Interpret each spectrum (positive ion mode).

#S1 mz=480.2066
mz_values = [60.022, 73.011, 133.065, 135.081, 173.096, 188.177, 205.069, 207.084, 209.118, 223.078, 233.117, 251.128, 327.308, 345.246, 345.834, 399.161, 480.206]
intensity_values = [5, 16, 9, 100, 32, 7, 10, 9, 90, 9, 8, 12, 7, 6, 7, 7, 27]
Ranked ion formulas (unconfirmed): C24H34NO7S+ (84% of fragment height). Under C24H34NO7S+: peaks explained: 399.161 C23H27O4S+, 251.128 C14H19O4+, 233.117 C14H17O3+, 223.078 C12H15O2S+, 209.118 C12H17O3+, 207.084 C12H15OS+, 205.069 C12H13OS+, 173.096 C12H13O+, 135.081 C9H11O+, 133.065 C9H9O+, 73.011 C3H5S+. Retention 134 s.

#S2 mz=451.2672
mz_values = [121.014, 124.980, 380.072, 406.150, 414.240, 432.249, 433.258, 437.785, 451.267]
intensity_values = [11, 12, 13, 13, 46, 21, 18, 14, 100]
Neutral losses: H2O to 433.258. Ranked ion formulas (unconfirmed): C23H40NaO7+ (56% of fragment height). The first would be C23H40O7 as [M+Na]+. Under C23H40NaO7+: fragment formulas: 433.258 C23H38NaO6+, 121.014 C3H5O5+. Retention 217 s.

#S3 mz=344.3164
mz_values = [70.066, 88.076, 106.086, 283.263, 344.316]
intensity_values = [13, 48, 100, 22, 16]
[M+H]+ of C20H41NO3; probably N,N-bis(2-hydroxyethyl)hexadecanamide, CCCCCCCCCCCCCCCC(=O)N(CCO)CCO or a near isomer. Class: Fatty Acyls. Retention 364 s.
Chance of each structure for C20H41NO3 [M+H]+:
  N,N-bis(2-hydroxyethyl)hexadecanamide, CCCCCCCCCCCCCCCC(=O)N(CCO)CCO: 0.78
  none of these: 0.22
Peak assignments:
  344.316: C20H42NO3+ (precursor)
  283.263: C18H35O2+
  106.086: C4H12NO2+
  88.076: C4H10NO+
  70.066: C4H8N+

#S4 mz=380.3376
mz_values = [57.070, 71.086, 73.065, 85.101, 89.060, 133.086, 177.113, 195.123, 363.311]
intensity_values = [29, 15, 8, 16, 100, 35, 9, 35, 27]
[M+NH4]+ of C20H42O5; probably 3,6,9,12-Tetraoxatetracosan-1-ol, CCCCCCCCCCCCOCCOCCOCCOCCO or a near isomer. Retention 366 s.
Chance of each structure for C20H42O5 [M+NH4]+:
  3,6,9,12-Tetraoxatetracosan-1-ol, CCCCCCCCCCCCOCCOCCOCCOCCO: 0.80
  2-[2-[2-[2-(5-methylundecoxy)ethoxy]ethoxy]ethoxy]ethanol, CCCCCCC(C)CCCCOCCOCCOCCOCCO: 0.05
  none of these: 0.15
Peak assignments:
  363.311: C20H43O5+
  195.123: C8H19O5+
  85.101: C6H13+
  73.065: C4H9O+
  71.086: C5H11+
  57.070: C4H9+

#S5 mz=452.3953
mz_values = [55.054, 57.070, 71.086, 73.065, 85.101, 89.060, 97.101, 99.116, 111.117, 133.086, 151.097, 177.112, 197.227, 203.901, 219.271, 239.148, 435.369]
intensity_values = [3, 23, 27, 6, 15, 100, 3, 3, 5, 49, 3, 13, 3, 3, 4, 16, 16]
Tentatively CCCCCCCCCCCCCCOCCOCCOCCOCCOCCO or a related isomer (C24H50O6, [M+NH4]+). Retention 382 s.
Chance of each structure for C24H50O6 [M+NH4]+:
  CCCCCCCCCCCCCCOCCOCCOCCOCCOCCO: 0.55
  none of these: 0.45
Peak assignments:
  435.369: C24H51O6+
  239.148: C10H23O6+
  111.117: C8H15+
  85.101: C6H13+
  73.065: C4H9O+
  71.086: C5H11+
  57.070: C4H9+

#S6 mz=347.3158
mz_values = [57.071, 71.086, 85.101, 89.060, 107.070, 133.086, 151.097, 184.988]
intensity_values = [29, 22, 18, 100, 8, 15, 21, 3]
[M+H]+ of C20H42O4; probably 2-[2-(2-tetradecoxyethoxy)ethoxy]ethanol, CCCCCCCCCCCCCCOCCOCCOCCO or a near isomer. Retention 383 s.
Chance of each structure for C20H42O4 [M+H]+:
  2-[2-(2-tetradecoxyethoxy)ethoxy]ethanol, CCCCCCCCCCCCCCOCCOCCOCCO: 0.71
  none of these: 0.29
Peak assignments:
  151.097: C6H15O4+
  107.070: C4H11O3+
  85.101: C6H13+
  71.086: C5H11+
  57.071: C4H9+

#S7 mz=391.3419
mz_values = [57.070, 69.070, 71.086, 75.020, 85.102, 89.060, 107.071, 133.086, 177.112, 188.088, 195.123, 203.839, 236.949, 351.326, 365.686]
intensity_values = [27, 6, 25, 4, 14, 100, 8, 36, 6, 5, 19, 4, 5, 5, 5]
Tentatively 2-[2-[2-(2-tetradecoxyethoxy)ethoxy]ethoxy]ethanol, CCCCCCCCCCCCCCOCCOCCOCCOCCO or a related isomer (C22H46O5, [M+H]+). Retention 383 s.
Chance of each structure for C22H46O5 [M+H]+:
  2-[2-[2-(2-tetradecoxyethoxy)ethoxy]ethoxy]ethanol, CCCCCCCCCCCCCCOCCOCCOCCOCCO: 0.65
  none of these: 0.35
Peak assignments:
  195.123: C8H19O5+
  107.071: C4H11O3+
  85.102: C6H13+
  71.086: C5H11+
  69.070: C5H9+
  57.070: C4H9+

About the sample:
Organism: Homo sapiens
Instrument: Q Exactive
Study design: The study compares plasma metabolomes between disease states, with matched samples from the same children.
Extract: methanol-water 4:1
Material: blood plasma
Method: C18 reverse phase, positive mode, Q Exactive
Clinical group: other illness (unspecified)
Dataset: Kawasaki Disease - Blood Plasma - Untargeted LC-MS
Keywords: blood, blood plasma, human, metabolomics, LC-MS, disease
